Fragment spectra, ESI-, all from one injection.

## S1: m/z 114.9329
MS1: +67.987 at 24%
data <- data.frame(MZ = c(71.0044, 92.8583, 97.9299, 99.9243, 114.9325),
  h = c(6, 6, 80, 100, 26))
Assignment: Likely inorganic or metal-containing ion. Estimated probability 0.65. Eluted at 2.4 min. Energy setting: 60.

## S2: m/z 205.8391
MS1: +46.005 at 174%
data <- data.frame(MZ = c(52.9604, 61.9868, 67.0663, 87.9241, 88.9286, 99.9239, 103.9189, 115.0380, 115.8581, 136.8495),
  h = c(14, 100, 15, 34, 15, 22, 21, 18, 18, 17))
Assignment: Likely inorganic or metal-containing ion. A better scan would help confirm this. Estimated probability 0.78. Eluted at 2.4 min. Energy setting: 60.

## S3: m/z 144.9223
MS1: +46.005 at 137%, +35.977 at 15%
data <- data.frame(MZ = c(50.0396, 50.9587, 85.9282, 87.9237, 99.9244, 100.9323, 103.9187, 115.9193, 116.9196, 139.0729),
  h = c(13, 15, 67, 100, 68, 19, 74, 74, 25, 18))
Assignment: Likely inorganic or metal-containing ion. Estimated probability 0.80. Eluted at 2.4 min. Energy setting: 60.

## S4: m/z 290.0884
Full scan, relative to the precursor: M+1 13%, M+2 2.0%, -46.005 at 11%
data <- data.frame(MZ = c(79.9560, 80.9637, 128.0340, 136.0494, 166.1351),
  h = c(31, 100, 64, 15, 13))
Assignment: Tentative composition C11H16NO8-. A better scan would help confirm this. Much of the strong signal is not assigned to this ion. Eluted at 2.4 min. Energy setting: 60.

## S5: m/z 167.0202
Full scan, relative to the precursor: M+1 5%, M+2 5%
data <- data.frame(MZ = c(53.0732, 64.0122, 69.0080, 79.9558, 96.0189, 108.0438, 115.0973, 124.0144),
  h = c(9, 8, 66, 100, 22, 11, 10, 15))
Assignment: [M-H]- of C5H4N4O3; best candidate, uncertain: Uric acid, O=c1[nH]c(=O)c2[nH]c(O)nc2[nH]1. Much of the strong signal is not assigned to this ion. Eluted at 2.4 min. Energy setting: 60.

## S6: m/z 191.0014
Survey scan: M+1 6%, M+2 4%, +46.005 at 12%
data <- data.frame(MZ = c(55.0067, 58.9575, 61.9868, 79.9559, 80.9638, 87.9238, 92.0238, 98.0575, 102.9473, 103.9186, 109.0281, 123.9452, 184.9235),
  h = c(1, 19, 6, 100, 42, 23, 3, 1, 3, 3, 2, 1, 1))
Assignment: Likely inorganic or metal-containing ion. Estimated probability 0.80. Eluted at 2.4 min. Energy setting: 60.

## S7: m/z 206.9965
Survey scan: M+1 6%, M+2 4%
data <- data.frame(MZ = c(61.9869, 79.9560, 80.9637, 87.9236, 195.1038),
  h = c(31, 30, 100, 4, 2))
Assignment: Likely inorganic or metal-containing ion. Estimated probability 0.80. Eluted at 2.5 min. Energy setting: 60.

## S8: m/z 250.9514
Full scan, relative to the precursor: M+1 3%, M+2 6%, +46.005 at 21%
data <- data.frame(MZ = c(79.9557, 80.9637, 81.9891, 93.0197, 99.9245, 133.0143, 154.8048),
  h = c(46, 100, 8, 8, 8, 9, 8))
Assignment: Likely inorganic or metal-containing ion. Estimated probability 0.80. Eluted at 2.5 min. Energy setting: 60.

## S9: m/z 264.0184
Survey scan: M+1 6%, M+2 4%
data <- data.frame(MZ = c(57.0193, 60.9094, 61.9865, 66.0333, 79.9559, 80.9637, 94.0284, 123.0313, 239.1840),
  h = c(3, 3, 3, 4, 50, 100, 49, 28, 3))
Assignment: Likely inorganic or metal-containing ion. Estimated probability 0.80. Eluted at 2.5 min. Energy setting: 60.

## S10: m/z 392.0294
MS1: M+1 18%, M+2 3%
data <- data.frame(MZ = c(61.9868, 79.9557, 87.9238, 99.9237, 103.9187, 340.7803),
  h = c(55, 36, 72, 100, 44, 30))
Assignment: Likely inorganic or metal-containing ion. Estimated probability 0.80. Eluted at 2.5 min. Energy setting: 60.

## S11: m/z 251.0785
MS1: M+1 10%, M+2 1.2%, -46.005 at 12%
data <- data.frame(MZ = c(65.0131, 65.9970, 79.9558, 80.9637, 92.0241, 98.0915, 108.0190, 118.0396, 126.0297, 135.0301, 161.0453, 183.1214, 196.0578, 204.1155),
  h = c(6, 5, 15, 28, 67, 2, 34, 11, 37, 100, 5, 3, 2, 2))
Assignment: Tentative composition C10H11N4O4-. The call may need more than this one scan. Estimated probability 0.72. Eluted at 2.5 min. Energy setting: 60.

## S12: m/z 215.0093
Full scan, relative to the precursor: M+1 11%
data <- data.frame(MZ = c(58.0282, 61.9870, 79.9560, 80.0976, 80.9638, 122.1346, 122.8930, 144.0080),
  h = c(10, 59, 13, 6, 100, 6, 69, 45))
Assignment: Likely inorganic or metal-containing ion. Estimated probability 0.80. Eluted at 2.6 min. Energy setting: 60.

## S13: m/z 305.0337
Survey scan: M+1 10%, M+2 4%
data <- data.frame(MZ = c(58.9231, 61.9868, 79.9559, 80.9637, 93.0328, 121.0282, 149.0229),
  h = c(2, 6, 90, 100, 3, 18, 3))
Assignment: Tentative composition C11H13O8S-. Eluted at 2.6 min. Energy setting: 60.

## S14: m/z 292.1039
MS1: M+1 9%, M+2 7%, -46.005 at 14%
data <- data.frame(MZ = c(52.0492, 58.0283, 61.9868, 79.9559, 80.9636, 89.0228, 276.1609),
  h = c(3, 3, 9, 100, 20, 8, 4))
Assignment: Tentative composition C11H18NO8-. Much of the strong signal is not assigned to this ion. Eluted at 2.6 min. Energy setting: 60.

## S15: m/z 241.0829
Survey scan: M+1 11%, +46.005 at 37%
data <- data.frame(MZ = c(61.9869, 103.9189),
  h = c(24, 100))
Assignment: Likely inorganic or metal-containing ion. Estimated probability 0.80. Eluted at 2.6 min. Energy setting: 60.

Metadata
Organism or sample type: Rattus norvegicus
Mass spectrometer: Thermo Q Exactive Orbitrap
Preparation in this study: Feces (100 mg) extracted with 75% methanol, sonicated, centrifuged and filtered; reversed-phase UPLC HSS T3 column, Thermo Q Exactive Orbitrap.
This injection: health: CCl4-induced liver fibrosis; material: feces; time: 2 weeks; treatment: normal saline (CCl4 model control); concentration: 0.90%
Dataset: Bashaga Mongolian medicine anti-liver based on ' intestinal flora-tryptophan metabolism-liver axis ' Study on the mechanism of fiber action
